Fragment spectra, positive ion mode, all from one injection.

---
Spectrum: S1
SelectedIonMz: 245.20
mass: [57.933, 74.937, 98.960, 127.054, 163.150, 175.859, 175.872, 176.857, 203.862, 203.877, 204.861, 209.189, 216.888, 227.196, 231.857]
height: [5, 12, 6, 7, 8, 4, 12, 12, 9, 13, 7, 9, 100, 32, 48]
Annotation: Likely inorganic or metal-containing ion. A better scan would help confirm this. Confidence 0.78. Eluted at 16.9 min.

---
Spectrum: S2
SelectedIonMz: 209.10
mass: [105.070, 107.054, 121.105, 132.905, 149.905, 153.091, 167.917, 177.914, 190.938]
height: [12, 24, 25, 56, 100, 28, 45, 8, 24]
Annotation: Likely inorganic or metal-containing ion. Confidence 0.80. Eluted at 16.8 min.

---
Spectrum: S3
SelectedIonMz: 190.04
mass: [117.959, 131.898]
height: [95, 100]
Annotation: Likely inorganic or metal-containing ion. A better scan would help confirm this. Confidence 0.78. Eluted at 16.6 min.

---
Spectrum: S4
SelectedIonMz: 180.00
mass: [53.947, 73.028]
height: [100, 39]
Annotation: Likely inorganic or metal-containing ion. A better scan would help confirm this. Confidence 0.78. Eluted at 16.6 min.

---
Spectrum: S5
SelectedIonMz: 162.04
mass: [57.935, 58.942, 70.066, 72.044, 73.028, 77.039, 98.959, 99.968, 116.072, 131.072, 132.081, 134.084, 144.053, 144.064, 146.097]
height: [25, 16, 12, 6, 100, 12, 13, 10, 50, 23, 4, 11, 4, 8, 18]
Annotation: Unassigned. Eluted at 16.7 min.

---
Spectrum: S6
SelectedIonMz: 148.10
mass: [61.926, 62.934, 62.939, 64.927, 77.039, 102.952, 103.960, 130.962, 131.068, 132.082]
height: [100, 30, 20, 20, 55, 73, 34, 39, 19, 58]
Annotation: Likely inorganic or metal-containing ion. Confidence 0.80. Eluted at 16.6 min.

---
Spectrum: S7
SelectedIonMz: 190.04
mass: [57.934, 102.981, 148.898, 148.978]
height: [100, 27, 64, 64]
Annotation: Likely inorganic or metal-containing ion. A better scan would help confirm this. Confidence 0.78. Eluted at 16.9 min.

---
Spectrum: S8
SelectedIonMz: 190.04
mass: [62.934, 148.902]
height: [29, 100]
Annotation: Likely inorganic or metal-containing ion. A better scan would help confirm this. Confidence 0.78. Eluted at 16.5 min.

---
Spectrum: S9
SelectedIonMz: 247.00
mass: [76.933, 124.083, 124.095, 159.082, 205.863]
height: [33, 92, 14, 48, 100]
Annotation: Likely inorganic or metal-containing ion. A better scan would help confirm this. Confidence 0.78. Eluted at 17.0 min.

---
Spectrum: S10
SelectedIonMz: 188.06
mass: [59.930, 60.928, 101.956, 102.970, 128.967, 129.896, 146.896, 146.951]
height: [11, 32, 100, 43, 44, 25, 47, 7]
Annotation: Likely inorganic or metal-containing ion. Confidence 0.80. Eluted at 16.5 min.

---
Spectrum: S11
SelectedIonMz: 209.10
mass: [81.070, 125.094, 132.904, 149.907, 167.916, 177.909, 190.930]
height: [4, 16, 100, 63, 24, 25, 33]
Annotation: Likely inorganic or metal-containing ion. Confidence 0.80. Eluted at 16.5 min.

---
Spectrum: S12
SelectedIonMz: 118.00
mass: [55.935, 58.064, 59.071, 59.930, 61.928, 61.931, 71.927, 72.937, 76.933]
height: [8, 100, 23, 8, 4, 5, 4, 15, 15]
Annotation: Likely inorganic or metal-containing ion. A better scan would help confirm this. Confidence 0.78. Eluted at 16.7 min.

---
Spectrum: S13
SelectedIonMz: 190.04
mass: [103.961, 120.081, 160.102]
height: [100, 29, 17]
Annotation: Likely inorganic or metal-containing ion. A better scan would help confirm this. Confidence 0.78. Eluted at 17.1 min.

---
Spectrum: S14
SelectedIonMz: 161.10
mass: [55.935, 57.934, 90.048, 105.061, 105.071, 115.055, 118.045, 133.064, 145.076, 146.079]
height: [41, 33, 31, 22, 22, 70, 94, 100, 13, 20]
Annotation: Unassigned. Eluted at 16.9 min.

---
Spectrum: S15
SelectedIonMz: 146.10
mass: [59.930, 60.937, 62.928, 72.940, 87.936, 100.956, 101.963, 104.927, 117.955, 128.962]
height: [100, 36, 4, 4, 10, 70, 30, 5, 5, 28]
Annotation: Likely inorganic or metal-containing ion. Confidence 0.80. Eluted at 17.1 min.

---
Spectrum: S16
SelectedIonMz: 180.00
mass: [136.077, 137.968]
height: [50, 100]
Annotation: Likely inorganic or metal-containing ion. A better scan would help confirm this. Confidence 0.78. Eluted at 16.8 min.

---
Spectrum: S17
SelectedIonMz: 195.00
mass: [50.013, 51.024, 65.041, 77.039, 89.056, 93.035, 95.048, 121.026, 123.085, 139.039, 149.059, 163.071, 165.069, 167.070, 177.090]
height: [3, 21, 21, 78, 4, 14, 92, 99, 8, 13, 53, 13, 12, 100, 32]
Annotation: No confident match or formula. Eluted at 17.0 min.

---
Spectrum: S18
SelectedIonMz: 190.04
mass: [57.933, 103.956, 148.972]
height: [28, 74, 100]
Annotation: Likely inorganic or metal-containing ion. A better scan would help confirm this. Confidence 0.78. Eluted at 16.9 min.

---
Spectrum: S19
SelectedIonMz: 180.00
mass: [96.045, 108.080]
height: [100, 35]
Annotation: Likely inorganic or metal-containing ion. A better scan would help confirm this. Confidence 0.78. Eluted at 16.8 min.

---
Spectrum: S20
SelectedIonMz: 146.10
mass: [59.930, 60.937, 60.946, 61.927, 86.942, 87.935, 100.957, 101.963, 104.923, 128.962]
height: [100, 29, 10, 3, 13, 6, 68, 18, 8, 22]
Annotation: Likely inorganic or metal-containing ion. Confidence 0.80. Eluted at 16.6 min.

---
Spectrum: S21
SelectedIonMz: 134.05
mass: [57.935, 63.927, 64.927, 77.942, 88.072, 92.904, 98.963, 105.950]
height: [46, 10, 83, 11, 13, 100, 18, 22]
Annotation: Likely inorganic or metal-containing ion. Confidence 0.80. Eluted at 16.8 min.

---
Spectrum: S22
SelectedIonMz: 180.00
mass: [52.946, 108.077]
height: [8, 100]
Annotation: Likely inorganic or metal-containing ion. A better scan would help confirm this. Confidence 0.78. Eluted at 16.9 min.

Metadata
MS platform: ABI Sciex 5600 TripleTOF
Run type: standard
This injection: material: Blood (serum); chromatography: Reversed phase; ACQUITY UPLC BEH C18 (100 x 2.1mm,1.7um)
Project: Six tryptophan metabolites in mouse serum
